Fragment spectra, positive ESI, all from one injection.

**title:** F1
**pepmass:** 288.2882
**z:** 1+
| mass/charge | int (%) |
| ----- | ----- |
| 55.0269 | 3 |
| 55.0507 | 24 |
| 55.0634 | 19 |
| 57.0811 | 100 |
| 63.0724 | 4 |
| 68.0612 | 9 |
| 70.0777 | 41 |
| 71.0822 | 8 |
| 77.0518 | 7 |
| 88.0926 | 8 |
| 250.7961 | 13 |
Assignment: The ion is C17H38NO2+. A better scan would help confirm this. Some main peaks are unassigned, so the spectrum may be mixed. RT 125 s.

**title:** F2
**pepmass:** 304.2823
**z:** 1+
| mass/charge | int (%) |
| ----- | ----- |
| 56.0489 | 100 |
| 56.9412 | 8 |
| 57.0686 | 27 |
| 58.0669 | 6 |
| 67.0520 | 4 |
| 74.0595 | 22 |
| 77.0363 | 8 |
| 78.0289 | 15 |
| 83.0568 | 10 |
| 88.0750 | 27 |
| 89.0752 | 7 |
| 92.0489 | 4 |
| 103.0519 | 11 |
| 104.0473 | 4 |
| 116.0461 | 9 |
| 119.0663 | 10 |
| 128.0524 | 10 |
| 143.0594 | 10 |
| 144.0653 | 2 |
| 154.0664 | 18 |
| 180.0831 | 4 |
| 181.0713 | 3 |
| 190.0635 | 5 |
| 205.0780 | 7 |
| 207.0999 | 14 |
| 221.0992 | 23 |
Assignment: Ion formula probably C17H38NO3+. A better scan would help confirm this. Estimated probability 0.78. RT 127 s.
Peak assignments: 88.0750 C4H10NO+; 74.0595 C3H8NO+; 57.0686 C4H9+; 56.0489 C3H6N+

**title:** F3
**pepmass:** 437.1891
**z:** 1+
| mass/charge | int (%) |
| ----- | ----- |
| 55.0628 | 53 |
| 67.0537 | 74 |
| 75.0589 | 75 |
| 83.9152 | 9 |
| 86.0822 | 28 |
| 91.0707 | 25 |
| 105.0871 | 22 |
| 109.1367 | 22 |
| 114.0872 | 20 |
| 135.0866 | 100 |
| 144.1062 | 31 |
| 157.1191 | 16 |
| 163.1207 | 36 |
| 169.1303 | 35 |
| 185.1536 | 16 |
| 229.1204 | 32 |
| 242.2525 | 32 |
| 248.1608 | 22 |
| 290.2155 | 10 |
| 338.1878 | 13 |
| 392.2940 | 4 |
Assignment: Ion formula probably C24H30NaO6+. A better scan would help confirm this. Some main peaks are unassigned, so the spectrum may be mixed. RT 135 s.

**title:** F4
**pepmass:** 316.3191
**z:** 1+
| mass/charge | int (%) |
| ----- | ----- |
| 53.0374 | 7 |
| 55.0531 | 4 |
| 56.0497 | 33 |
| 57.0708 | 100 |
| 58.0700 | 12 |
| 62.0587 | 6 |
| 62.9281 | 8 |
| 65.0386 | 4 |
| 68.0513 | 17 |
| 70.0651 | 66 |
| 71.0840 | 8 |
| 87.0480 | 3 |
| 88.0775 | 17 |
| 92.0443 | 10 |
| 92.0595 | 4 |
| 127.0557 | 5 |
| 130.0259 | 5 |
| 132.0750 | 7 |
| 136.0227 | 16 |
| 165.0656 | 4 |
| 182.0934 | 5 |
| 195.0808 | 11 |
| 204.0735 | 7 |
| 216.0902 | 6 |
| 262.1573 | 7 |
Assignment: The ion is C19H42NO2+. Likely class: Fatty Acyls. A better scan would help confirm this. Estimated probability 0.93. RT 137 s.
Peak assignments: 71.0840 C5H11+; 65.0386 C5H5+; 57.0708 C4H9+; 53.0374 C4H5+

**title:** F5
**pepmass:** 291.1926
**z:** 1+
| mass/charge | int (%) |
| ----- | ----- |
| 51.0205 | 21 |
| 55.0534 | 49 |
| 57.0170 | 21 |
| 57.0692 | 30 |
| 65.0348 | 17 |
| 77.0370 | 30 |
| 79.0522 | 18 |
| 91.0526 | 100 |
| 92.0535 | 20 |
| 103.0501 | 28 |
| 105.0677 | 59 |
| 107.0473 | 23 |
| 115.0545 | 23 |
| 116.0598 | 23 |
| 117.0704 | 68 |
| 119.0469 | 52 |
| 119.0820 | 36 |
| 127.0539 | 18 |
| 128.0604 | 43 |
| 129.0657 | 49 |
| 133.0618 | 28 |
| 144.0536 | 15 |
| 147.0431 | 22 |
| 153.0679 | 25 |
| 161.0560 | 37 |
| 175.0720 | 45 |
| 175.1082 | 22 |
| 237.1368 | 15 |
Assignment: Ion formula probably C18H27O3+. A better scan would help confirm this. Some main peaks are unassigned, so the spectrum may be mixed. RT 142 s.

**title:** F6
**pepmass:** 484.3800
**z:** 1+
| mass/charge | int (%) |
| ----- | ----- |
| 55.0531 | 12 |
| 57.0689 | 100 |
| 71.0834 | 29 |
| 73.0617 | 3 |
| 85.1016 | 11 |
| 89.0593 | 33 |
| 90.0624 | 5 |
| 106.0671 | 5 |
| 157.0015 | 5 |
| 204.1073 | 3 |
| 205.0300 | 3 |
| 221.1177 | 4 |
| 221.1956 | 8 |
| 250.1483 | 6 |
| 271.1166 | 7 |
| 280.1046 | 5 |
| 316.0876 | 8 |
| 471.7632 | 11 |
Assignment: Tentatively CCCCCCCCCCOCCOCCOCCOCCOCCOCCOCCO or a related isomer (C24H50O8, [M+NH4]+). Likely class: Organooxygen compounds. A better scan would help confirm this. Estimated probability 0.54. RT 144 s.
Peak assignments: 221.1177 C13H17O3+; 89.0593 C4H9O2+; 85.1016 C6H13+; 57.0689 C4H9+; 55.0531 C4H7+
Structure candidates for C24H50O8 [M+NH4]+, most likely first: CCCCCCCCCCOCCOCCOCCOCCOCCOCCOCCO: 0.54; CC(C)CCCCCCCOCCOCCOCCOCCOCCOCCOCCO: 0.03; none of these: 0.43

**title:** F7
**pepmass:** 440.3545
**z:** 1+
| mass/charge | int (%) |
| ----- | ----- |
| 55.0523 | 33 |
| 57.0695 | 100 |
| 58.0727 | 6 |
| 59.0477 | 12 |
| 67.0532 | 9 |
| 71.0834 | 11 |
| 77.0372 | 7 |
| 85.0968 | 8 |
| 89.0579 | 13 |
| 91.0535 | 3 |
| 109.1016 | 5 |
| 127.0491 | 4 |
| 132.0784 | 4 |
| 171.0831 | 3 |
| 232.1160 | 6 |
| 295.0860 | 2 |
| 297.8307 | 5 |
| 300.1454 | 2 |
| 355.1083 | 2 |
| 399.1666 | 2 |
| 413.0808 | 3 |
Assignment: C22H50NO7+; most likely C22H46O7 as [M+NH4]+. No structure assigned. Likely class: Organooxygen compounds. Estimated probability 0.81. RT 144 s.
Peak assignments: 109.1016 C8H13+; 89.0579 C4H9O2+; 77.0372 C6H5+; 67.0532 C5H7+; 59.0477 C3H7O+; 57.0695 C4H9+
Structure candidates for C22H46O7 [M+NH4]+, most likely first: CCCCCCCCCCOCCOCCOCCOCCOCCOCCO: 0.50; none of these: 0.50

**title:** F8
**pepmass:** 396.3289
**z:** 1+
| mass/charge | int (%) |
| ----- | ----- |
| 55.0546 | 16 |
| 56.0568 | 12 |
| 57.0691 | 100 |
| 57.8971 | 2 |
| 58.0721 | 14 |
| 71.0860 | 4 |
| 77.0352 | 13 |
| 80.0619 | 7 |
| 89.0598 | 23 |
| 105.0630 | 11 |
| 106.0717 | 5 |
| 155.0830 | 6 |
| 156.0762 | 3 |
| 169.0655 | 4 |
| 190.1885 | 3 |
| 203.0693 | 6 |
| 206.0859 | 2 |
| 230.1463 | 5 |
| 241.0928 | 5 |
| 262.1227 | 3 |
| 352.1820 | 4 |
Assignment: C20H46NO6+; most likely C20H42O6 as [M+NH4]+. No structure assigned. A better scan would help confirm this. Estimated probability 0.71. RT 145 s.
Peak assignments: 89.0598 C4H9O2+; 71.0860 C5H11+; 57.0691 C4H9+; 55.0546 C4H7+
Structure candidates for C20H42O6 [M+NH4]+, most likely first: 2-[2-[2-[2-(2-decoxyethoxy)ethoxy]ethoxy]ethoxy]ethanol, CCCCCCCCCCOCCOCCOCCOCCOCCO: 0.27; 2-[2-[12-[2-(2-hydroxyethoxy)ethoxy]dodecoxy]ethoxy]ethanol, OCCOCCOCCCCCCCCCCCCOCCOCCO: 0.06; none of these: 0.67

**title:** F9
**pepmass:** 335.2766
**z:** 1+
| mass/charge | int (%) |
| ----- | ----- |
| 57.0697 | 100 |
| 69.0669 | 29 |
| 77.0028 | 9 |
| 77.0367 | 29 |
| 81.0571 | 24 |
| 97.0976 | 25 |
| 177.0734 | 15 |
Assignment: C18H39O5+; most likely C18H38O5 as [M+H]+. No structure assigned. Likely class: Organooxygen compounds. A better scan would help confirm this. Estimated probability 0.92. RT 146 s.
Peak assignments: 77.0367 C6H5+; 57.0697 C4H9+
Structure candidates for C18H38O5 [M+H]+, most likely first: 2-[2-[2-(2-decoxyethoxy)ethoxy]ethoxy]ethanol, CCCCCCCCCCOCCOCCOCCOCCO: 0.42; 2-[2-[2-[2-(3-methylnonoxy)ethoxy]ethoxy]ethoxy]ethanol, CCCCCCC(C)CCOCCOCCOCCOCCO: 0.05; none of these: 0.53

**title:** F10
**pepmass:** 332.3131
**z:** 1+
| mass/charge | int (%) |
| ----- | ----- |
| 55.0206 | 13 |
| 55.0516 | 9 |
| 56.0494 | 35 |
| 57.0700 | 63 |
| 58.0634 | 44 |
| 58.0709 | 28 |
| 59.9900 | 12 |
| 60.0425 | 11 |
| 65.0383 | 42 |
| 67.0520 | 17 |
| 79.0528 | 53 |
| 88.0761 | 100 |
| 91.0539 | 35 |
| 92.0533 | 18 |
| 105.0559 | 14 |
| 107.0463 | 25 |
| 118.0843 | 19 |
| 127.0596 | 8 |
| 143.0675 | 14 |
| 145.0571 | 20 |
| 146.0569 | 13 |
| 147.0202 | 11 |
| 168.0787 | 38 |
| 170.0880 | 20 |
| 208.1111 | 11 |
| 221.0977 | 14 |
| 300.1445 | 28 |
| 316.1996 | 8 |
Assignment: The ion is C19H42NO3+. Likely class: Organonitrogen compounds. A better scan would help confirm this. Estimated probability 0.95. RT 147 s.
Peak assignments: 118.0843 C5H12NO2+; 105.0559 C4H9O3+; 91.0539 C7H7+; 88.0761 C4H10NO+; 79.0528 C6H7+; 65.0383 C5H5+; 58.0634 C3H8N+; 57.0700 C4H9+; 56.0494 C3H6N+
Structure candidates for C19H41NO3 [M+H]+, most likely first: CCCCCCCCCCCCCCC[N+]([O-])(CCO)CCO (in silico): 0.11; 2-[3-dodecoxypropyl(2-hydroxyethyl)amino]ethanol, CCCCCCCCCCCCOCCCN(CCO)CCO: 0.04; CCCCCCCCCCCCCCOCN(CCO)CCO (in silico): 0.03; none of these: 0.82

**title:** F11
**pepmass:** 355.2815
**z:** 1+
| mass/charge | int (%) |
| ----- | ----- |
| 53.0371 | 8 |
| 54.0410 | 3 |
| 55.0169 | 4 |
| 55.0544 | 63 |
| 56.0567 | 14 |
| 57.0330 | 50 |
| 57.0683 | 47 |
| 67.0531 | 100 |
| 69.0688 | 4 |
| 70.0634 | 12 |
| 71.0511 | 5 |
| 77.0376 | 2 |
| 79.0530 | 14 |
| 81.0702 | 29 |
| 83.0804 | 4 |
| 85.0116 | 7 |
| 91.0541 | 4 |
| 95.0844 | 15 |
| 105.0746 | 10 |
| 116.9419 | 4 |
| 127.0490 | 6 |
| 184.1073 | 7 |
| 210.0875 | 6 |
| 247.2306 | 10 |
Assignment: By mass alone: 81.0702 C6H9+, 70.0634 C4H8N+, 57.0683 C4H9+, 57.0330 C3H5O+, 55.0544 C4H7+. No confident formula. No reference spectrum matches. RT 150 s.

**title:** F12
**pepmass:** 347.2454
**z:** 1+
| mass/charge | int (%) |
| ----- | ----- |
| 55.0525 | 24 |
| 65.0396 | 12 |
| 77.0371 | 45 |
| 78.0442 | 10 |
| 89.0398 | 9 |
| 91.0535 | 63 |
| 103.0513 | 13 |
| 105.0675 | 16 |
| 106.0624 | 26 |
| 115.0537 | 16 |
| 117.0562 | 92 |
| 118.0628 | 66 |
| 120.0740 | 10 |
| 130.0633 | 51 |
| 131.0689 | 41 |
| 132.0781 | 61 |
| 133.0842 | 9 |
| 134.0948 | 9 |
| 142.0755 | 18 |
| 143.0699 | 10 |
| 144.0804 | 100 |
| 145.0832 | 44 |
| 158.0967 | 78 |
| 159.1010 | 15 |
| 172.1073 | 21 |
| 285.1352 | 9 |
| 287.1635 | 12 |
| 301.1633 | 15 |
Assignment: Ion formula probably C24H31N2+. Estimated probability 0.57. RT 152 s.
Peak assignments: 158.0967 C11H12N+ (loss of C13H19N); 144.0804 C10H10N+; 134.0948 C9H12N+; 130.0633 C9H8N+; 115.0537 C9H7+; 91.0535 C7H7+; 89.0398 C7H5+; 77.0371 C6H5+; 65.0396 C5H5+; 55.0525 C4H7+
Structure candidates for C24H30N2 [M+H]+, most likely first: CC1=CC(C)(C)Nc2ccc(C3(C)CC(C)(C)Nc4ccccc43)cc21: 0.16; none of these: 0.84

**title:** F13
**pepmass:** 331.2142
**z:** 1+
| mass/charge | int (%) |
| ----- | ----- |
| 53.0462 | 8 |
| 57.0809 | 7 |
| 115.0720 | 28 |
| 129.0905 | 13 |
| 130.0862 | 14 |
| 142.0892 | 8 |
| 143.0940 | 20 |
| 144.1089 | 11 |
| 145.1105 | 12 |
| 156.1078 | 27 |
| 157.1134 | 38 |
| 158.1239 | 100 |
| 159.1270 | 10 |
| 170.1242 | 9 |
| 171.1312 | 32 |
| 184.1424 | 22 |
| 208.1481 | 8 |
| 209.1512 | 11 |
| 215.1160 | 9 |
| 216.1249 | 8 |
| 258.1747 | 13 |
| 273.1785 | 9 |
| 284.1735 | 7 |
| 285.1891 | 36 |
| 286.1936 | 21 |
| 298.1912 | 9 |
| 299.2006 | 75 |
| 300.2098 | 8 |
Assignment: Ion formula probably C23H27N2+. A better scan would help confirm this. Some main peaks are unassigned, so the spectrum may be mixed. RT 154 s.

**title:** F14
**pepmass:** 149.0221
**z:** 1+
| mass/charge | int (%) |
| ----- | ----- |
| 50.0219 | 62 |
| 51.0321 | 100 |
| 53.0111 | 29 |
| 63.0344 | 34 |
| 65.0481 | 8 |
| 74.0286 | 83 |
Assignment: Ion formula probably C8H5O3+. Some main peaks are unassigned, so the spectrum may be mixed. RT 154 s.

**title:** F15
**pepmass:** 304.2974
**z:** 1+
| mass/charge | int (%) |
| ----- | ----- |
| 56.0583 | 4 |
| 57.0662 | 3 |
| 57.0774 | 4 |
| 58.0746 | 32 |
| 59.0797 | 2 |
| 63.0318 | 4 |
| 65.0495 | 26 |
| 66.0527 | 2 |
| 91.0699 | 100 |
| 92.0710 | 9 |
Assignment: The ion is C21H38N+. Some main peaks are unassigned, so the spectrum may be mixed. RT 155 s.

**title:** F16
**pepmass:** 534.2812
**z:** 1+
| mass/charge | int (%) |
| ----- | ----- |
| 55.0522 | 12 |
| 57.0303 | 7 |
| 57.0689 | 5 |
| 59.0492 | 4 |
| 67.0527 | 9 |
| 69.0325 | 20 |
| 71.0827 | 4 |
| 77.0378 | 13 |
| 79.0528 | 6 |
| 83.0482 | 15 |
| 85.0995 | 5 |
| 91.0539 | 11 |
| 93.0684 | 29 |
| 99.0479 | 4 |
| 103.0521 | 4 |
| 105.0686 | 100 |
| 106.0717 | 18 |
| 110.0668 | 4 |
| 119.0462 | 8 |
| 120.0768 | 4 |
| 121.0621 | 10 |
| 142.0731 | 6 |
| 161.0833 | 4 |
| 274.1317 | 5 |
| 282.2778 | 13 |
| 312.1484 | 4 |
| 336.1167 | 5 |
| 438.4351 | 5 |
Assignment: Ion formula probably C35H37N2O3+. What was isolated is the M+1 isotope of that ion. Estimated probability 0.58. RT 163 s.

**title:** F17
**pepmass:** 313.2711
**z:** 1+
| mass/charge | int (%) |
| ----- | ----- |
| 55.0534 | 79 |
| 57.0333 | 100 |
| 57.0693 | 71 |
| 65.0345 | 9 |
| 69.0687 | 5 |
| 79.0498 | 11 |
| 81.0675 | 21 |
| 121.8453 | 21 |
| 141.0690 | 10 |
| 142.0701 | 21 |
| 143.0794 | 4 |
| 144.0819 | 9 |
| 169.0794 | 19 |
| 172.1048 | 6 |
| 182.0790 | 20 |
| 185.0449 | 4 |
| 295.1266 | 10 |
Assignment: The ion is C19H37O3+. A better scan would help confirm this. Estimated probability 0.95. RT 166 s.
Peak assignments: 69.0687 C5H9+; 57.0693 C4H9+; 57.0333 C3H5O+; 55.0534 C4H7+

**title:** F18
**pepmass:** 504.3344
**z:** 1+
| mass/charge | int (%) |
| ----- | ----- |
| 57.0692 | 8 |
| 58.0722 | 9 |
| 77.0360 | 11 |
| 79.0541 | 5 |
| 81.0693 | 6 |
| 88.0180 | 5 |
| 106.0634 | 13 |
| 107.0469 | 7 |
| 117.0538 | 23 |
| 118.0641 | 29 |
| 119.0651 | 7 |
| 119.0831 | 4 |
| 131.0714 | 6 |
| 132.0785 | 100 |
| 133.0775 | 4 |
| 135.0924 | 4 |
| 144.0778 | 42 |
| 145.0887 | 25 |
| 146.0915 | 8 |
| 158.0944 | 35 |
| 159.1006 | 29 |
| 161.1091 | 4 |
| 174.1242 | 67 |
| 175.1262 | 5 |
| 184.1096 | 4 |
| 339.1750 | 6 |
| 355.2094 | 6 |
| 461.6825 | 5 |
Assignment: By mass alone: 117.0538 C5H9O3+, 79.0541 C6H7+, 57.0692 C4H9+. No confident formula. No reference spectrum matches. RT 170 s.

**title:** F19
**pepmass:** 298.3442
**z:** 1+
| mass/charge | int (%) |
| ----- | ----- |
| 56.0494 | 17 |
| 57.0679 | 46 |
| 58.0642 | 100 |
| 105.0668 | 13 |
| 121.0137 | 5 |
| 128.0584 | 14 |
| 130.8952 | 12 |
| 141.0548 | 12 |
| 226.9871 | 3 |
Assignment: The ion is C20H44N+. A better scan would help confirm this. RT 171 s.

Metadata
Source: Antarctic bacteria
Instrument: Agilent QTOF
Study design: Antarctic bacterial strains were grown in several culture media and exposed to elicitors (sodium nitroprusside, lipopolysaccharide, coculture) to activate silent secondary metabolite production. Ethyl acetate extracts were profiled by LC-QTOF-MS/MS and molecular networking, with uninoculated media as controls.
Medium: ISP4
Data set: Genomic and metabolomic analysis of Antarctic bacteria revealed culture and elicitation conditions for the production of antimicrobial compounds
